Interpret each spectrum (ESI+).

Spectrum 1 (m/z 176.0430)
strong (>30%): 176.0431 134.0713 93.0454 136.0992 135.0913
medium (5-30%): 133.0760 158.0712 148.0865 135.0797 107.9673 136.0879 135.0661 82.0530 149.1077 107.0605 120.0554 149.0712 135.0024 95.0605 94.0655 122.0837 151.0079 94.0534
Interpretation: By mass alone: 107.0605 C6H7N2+, 95.0605 C5H7N2+, 93.0454 C5H5N2+. No formula scored well. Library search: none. Eluted at 13.8 min.

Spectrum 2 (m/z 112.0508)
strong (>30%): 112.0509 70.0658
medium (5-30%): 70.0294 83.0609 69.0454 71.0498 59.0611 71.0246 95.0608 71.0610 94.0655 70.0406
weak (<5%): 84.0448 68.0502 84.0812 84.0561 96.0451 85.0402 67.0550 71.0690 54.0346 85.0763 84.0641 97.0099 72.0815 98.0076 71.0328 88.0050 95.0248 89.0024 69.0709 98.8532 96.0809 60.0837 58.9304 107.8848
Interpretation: Likely formula C4H5N3O ([M+H]+, ion C4H6N3O+). Eluted at 13.8 min.

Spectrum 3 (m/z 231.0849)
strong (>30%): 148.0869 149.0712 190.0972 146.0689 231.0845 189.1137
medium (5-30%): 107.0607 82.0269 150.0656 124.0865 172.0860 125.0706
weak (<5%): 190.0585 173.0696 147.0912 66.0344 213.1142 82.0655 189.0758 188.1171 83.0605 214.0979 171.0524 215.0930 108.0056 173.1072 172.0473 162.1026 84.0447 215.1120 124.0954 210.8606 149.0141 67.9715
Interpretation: By mass alone: 148.0869 C8H10N3+, 107.0607 C6H7N2+. No formula scored well. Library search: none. Eluted at 13.8 min.

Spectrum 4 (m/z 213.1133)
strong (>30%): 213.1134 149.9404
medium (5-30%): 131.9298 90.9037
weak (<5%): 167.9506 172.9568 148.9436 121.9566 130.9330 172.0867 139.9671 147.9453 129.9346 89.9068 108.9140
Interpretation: Reads as inorganic or metal-containing ion. (p = 0.80). Eluted at 13.9 min.

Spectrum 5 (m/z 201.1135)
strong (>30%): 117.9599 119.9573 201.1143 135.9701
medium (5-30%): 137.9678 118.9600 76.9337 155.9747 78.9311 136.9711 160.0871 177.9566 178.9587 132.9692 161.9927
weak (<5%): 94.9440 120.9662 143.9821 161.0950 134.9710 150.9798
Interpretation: Reads as inorganic or metal-containing ion. (p = 0.80). Eluted at 14.0 min.

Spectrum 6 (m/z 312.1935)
strong (>30%): 230.1402 [C12H16N5+] 271.1667 [C14H19N6+] 254.1400 [C14H16N5+] 312.1948 [precursor] 189.1140 [C10H13N4+]
medium (5-30%): 148.0871 [C8H10N3+] 161.9695 159.9694 247.8706 124.0868 [C6H10N3+] 213.1140 [C12H13N4+] 141.9584 231.1432 80.9486 272.1493 289.8406 172.0866 [C10H10N3+] 117.9803 293.9444
Interpretation: Best ion formula, uncertain: C16H22N7+. Another ion of the same compound would help confirm this. (p = 0.80). Eluted at 14.0 min.

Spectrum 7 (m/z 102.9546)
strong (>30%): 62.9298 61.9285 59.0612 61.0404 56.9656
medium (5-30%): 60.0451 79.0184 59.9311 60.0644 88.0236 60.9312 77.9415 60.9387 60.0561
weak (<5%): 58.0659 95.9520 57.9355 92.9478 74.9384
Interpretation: Reads as inorganic or metal-containing ion. (p = 0.80). Eluted at 14.0 min.

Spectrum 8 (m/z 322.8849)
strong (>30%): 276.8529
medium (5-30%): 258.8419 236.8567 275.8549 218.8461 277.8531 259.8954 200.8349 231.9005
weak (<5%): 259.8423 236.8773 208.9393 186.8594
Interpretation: Reads as inorganic or metal-containing ion. (p = 0.80). Eluted at 14.0 min.

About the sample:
Acquired on: Q Exactive
Run details: run type: blank; method: C18 RP UHPLC, Q Exactive, positive mode
Title: Lab Serum Samples 11122019
MassIVE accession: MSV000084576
